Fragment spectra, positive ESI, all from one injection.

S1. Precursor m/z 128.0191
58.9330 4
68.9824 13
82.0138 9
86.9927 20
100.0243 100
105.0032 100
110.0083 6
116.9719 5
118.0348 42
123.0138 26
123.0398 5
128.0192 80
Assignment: Reads as magnesium adduct ion (MgC3H6NO3+). Retention time: 0.2 min.

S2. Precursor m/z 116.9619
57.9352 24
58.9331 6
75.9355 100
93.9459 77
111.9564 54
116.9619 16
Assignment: Likely inorganic or metal-containing ion. Retention time: 0.3 min.

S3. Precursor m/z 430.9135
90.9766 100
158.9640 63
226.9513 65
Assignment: Reads as salt cluster ion (C6H6O12Na7+). Retention time: 0.3 min.

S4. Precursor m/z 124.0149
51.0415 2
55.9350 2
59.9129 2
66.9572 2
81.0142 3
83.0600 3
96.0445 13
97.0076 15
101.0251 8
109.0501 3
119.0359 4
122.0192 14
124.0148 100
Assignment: No confident formula. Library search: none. Retention time: 0.3 min.

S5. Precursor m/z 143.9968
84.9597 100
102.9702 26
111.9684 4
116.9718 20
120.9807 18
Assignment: Likely inorganic or metal-containing ion. Retention time: 0.3 min.

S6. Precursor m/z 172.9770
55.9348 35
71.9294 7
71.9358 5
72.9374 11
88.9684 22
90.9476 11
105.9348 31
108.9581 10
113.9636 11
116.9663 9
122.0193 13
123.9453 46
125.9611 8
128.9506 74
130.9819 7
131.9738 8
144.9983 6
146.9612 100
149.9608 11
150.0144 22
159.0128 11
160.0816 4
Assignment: Likely inorganic or metal-containing ion. Retention time: 0.3 min.

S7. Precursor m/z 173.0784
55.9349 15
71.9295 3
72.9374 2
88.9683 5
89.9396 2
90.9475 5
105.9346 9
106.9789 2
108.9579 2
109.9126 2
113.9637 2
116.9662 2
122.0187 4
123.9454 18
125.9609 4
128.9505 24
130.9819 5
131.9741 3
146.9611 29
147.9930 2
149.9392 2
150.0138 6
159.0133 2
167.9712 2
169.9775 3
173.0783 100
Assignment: Ion formula C6H14NaO4+; adduct and structure open. Another ion of the same compound would help confirm this. Retention time: 0.4 min.

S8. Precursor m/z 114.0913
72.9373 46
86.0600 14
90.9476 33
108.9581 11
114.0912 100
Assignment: Tentative composition C6H12NO+. Retention time: 0.9 min.

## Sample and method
Instrument: Q Exactive
Study design: Environmental samples from many habitats (soil, sediment, water, plants, animals) contributed to the Earth Microbiome Project were profiled by untargeted LC-MS/MS. The design is a cross-habitat survey without a single intervention; blanks and QC mixes are included.
Preparation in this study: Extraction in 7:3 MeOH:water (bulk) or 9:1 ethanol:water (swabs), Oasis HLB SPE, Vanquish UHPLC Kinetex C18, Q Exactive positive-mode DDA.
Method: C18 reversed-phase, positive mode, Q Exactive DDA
Run type: pooled QC
Data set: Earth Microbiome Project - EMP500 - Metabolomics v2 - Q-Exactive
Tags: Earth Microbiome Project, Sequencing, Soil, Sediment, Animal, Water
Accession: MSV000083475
